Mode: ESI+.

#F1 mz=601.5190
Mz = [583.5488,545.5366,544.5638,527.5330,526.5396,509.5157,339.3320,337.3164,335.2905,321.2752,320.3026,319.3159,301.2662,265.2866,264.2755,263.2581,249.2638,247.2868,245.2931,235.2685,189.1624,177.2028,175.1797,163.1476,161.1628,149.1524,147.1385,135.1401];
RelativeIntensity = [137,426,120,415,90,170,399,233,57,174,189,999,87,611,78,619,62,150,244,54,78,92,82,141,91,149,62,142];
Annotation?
Best ion formula, uncertain: C39H69O4+. RT 1635 s.

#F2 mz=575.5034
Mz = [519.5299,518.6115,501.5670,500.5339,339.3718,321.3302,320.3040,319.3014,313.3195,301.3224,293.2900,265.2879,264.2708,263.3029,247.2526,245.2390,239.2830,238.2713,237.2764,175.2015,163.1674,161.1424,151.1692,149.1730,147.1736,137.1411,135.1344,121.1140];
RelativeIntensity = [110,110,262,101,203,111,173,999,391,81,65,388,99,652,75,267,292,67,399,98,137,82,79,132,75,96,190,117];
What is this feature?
Best ion formula, uncertain: C37H67O4+. RT 1634 s.

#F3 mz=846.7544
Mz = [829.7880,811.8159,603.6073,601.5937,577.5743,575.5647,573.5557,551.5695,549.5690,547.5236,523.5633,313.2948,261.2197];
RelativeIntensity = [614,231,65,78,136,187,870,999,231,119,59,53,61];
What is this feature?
Best ion formula, uncertain: C53H100NO6+. This scan alone may not settle the call. Much of the strong signal is not assigned to this ion. RT 1648 s.

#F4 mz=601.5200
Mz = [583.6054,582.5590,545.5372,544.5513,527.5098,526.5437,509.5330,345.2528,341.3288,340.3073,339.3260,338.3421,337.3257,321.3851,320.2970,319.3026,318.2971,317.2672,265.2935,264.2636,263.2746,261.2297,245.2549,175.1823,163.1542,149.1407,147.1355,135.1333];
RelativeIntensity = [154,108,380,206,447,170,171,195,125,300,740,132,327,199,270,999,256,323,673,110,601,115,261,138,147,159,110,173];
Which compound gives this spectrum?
Best ion formula, uncertain: C39H69O4+. RT 1646 s.

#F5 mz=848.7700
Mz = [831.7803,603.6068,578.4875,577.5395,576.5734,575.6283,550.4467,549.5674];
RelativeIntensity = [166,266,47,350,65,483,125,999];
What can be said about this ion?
Best ion formula, uncertain: C53H102NO6+. RT 1657 s.

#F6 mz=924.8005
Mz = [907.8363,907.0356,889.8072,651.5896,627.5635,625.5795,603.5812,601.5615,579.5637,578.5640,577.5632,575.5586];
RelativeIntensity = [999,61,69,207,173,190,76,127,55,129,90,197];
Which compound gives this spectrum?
Best ion formula, uncertain: C59H106NO6+. RT 1649 s.

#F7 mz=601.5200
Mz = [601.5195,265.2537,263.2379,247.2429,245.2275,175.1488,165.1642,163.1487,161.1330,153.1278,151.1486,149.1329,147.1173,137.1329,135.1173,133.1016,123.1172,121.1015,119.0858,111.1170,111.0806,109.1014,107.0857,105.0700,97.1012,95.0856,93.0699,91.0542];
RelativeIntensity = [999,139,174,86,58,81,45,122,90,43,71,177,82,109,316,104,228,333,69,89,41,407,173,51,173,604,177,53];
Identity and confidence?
C39H69O4+; most likely C39H70O5 as [M+H-H2O]+. No structure assigned. Confidence 0.84. RT 1645 s.
Peaks:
- m/z 601.5195 C39H69O4+ precursor
- m/z 265.2537 C18H33O+
- m/z 263.2379 C18H31O+
- m/z 247.2429 C18H31+
- m/z 245.2275 C18H29+
- m/z 175.1488 C13H19+
- m/z 165.1642 C12H21+
- m/z 163.1487 C12H19+
- m/z 161.1330 C12H17+
- m/z 153.1278 C10H17O+
- m/z 151.1486 C11H19+
- m/z 149.1329 C11H17+
- m/z 147.1173 C11H15+
- m/z 137.1329 C10H17+
- m/z 135.1173 C10H15+
- m/z 133.1016 C10H13+
- m/z 123.1172 C9H15+
- m/z 121.1015 C9H13+
- m/z 119.0858 C9H11+
- m/z 111.1170 C8H15+
- m/z 111.0806 C7H11O+
- m/z 109.1014 C8H13+
- m/z 107.0857 C8H11+
- m/z 105.0700 C8H9+
- m/z 97.1012 C7H13+
- m/z 95.0856 C7H11+
- m/z 93.0699 C7H9+
- m/z 91.0542 C7H7+

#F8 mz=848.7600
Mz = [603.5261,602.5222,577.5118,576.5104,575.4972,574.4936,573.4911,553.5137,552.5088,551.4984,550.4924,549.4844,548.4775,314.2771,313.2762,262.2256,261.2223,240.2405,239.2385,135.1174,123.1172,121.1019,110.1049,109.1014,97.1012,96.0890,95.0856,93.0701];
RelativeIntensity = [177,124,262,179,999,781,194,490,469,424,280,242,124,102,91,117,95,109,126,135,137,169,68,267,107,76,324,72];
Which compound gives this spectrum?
Ion formula C53H100NO6+; adduct and structure open. The selected precursor is its M+2 isotope peak. RT 1643 s.

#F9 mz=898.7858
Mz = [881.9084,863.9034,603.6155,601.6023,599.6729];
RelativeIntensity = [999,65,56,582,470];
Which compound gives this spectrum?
Ion formula C57H104NO6+; adduct and structure open. This scan alone may not settle the call. RT 1638 s.

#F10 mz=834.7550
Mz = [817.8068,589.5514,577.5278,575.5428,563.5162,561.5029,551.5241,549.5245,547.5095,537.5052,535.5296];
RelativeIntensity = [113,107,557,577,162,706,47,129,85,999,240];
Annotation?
Best ion formula, uncertain: C52H100NO6+. RT 1654 s.

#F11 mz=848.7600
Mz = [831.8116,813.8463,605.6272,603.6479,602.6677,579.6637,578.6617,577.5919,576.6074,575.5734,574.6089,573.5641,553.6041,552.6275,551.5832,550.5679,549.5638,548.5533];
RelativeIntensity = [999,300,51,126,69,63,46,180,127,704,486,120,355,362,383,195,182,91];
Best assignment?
Best ion formula, uncertain: C53H100NO6+. The selected precursor is its M+2 isotope peak. RT 1643 s.

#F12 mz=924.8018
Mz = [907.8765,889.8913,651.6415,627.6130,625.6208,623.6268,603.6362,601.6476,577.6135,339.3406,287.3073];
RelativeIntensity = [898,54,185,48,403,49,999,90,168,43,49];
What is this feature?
Best ion formula, uncertain: C59H106NO6+. This scan alone may not settle the call. RT 1657 s.

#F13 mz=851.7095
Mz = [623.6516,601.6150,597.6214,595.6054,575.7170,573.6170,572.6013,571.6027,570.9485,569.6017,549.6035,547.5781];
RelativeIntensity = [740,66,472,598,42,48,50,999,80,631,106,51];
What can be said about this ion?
Ion formula C53H96NaO6+; adduct and structure open. Class: Glycerolipids. This scan alone may not settle the call. Confidence 0.91. RT 1633 s.
Peaks:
- m/z 623.6516 C45H83+
- m/z 597.6214 C39H81O3+
- m/z 595.6054 C39H79O3+

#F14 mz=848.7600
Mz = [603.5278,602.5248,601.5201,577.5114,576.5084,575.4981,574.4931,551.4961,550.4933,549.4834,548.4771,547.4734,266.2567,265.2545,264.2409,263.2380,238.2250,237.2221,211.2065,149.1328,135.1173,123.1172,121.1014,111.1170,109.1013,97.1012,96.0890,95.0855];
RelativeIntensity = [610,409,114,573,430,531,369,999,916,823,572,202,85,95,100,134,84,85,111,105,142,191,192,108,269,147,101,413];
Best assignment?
Ion formula C53H100NO6+; adduct and structure open. The selected precursor is its M+2 isotope peak. RT 1633 s.

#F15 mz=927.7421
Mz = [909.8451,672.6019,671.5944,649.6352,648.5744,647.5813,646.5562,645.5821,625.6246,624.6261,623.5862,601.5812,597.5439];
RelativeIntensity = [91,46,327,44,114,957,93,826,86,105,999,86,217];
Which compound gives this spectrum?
Best ion formula, uncertain: C59H100NaO6+. This scan alone may not settle the call. RT 1631 s.

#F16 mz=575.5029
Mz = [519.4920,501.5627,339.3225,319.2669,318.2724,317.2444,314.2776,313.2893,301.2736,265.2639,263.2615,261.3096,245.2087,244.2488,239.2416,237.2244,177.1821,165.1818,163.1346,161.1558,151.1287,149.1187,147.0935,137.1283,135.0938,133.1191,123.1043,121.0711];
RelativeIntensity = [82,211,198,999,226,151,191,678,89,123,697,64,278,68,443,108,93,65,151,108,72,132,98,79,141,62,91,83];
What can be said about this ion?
Best ion formula, uncertain: C37H67O4+. RT 1645 s.

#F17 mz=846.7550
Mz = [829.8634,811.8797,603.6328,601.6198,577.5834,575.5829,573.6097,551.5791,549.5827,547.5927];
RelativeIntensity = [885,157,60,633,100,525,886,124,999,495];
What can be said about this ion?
Best ion formula, uncertain: C53H100NO6+. This scan alone may not settle the call. RT 1639 s.

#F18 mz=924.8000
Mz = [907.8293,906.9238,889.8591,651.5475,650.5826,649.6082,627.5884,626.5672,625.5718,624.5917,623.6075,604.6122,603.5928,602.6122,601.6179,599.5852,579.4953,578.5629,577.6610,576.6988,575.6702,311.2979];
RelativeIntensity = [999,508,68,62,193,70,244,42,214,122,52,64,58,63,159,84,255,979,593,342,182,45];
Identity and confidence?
Best ion formula, uncertain: C59H106NO6+. This scan alone may not settle the call. RT 1641 s.

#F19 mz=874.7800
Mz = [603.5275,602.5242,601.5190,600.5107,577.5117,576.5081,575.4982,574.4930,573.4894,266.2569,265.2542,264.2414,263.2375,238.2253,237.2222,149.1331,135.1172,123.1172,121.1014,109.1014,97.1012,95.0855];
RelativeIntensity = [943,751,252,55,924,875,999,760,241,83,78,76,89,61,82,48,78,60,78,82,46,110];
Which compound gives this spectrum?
Ion formula C55H104NO6+; adduct and structure open. RT 1633 s.

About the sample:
Instrument: LTQ Velos ETD
Preparation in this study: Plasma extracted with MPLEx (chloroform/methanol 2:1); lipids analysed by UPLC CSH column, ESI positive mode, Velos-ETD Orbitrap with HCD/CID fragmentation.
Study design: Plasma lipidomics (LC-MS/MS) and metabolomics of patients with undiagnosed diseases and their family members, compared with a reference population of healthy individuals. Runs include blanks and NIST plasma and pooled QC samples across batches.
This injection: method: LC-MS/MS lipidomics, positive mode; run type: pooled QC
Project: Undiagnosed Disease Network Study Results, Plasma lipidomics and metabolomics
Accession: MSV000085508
